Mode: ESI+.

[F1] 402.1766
# over 25%
81.0710 [C6H9+],93.0707 [C7H9+],99.0451 [C5H7O2+],105.0709 [C8H9+],119.0865 [C9H11+],121.0654 [C8H9O+],139.0757 [C8H11O2+],147.1174 [C11H15+],171.1176 [C13H15+],175.1128 [C12H15O+],189.1280 [C13H17O+],207.1387 [C13H19O2+],217.1231 [C14H17O2+],235.1335 [C14H19O3+],253.1443 [C14H21O4+],367.1391 [C18H23O8+]
# 5 to 25%
91.0551 [C7H7+],96.8626,97.0657 [C6H9O+],107.0864 [C8H11+],109.0654 [C7H9O+],127.0761 [C7H11O2+],145.1020 [C11H13+],147.0805 [C10H11O+],157.1018 [C12H13+],161.1338 [C12H17+],187.0249 [C7H7O6+],199.1131 [C14H15O+]
Ion formula probably C18H28NO9+.

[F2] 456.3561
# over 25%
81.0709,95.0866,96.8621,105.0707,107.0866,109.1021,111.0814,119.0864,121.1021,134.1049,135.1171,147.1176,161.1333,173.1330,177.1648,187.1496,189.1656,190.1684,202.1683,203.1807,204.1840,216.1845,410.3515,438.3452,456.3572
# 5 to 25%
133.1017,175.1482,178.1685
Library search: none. No formula scored well. Mass differences fit CH2O2 to 410.3515. By mass alone: 173.1330 C13H17+, 161.1333 C12H17+, 147.1176 C11H15+, 135.1171 C10H15+, 133.1017 C10H13+, 121.1021 C9H13+, 119.0864 C9H11+, 111.0814 C7H11O+, 109.1021 C8H13+, 107.0866 C8H11+, 105.0707 C8H9+, 95.0866 C7H11+, 81.0709 C6H9+.

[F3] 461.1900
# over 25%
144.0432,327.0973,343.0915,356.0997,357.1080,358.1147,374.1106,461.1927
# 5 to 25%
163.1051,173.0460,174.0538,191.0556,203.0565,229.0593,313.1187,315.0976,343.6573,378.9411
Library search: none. No formula scored well.

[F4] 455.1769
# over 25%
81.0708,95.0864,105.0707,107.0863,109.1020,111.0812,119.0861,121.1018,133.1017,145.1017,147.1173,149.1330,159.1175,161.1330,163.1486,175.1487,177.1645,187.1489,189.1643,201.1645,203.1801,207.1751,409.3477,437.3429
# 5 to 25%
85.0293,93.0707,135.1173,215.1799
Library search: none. No formula scored well. By mass alone: 163.1486 C12H19+, 161.1330 C12H17+, 159.1175 C12H15+, 149.1330 C11H17+, 147.1173 C11H15+, 145.1017 C11H13+, 135.1173 C10H15+, 133.1017 C10H13+, 121.1018 C9H13+, 119.0861 C9H11+, 111.0812 C7H11O+, 109.1020 C8H13+, 107.0863 C8H11+, 105.0707 C8H9+, 95.0864 C7H11+, 93.0707 C7H9+, 85.0293 C4H5O2+, 81.0708 C6H9+.

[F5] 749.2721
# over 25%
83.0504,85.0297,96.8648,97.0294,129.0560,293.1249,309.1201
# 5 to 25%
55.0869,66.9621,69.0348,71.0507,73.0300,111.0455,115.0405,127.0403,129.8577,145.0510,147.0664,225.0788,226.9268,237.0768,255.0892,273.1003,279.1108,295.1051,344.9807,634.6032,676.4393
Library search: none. No formula scored well. By mass alone: 129.0560 C6H9O3+, 127.0403 C6H7O3+, 97.0294 C5H5O2+.

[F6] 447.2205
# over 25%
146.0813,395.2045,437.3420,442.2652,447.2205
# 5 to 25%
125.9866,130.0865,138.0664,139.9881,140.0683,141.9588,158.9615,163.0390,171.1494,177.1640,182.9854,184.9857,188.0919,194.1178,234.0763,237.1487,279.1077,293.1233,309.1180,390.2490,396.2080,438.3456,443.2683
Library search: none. No formula scored well. By mass alone: 146.0813 C6H12NO3+, 138.0664 C6H8N3O+.

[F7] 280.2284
# over 25%
81.0712 [C6H9+],144.1030 [C7H14NO2+]
# 5 to 25%
95.0868 [C7H11+],98.0977 [C6H12N+]
# up to 5%
67.0556,69.0712,79.0556,96.8636,137.1337,142.0876,280.2293 [precursor]
Ion formula probably C17H30NO2+.

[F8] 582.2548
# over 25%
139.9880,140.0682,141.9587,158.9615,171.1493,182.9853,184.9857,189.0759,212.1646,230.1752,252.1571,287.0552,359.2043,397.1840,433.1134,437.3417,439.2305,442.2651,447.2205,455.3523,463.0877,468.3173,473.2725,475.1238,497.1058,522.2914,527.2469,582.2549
The ion is C28H40NO12+. A better scan would help confirm this. Much of the strong signal is not assigned to this ion.
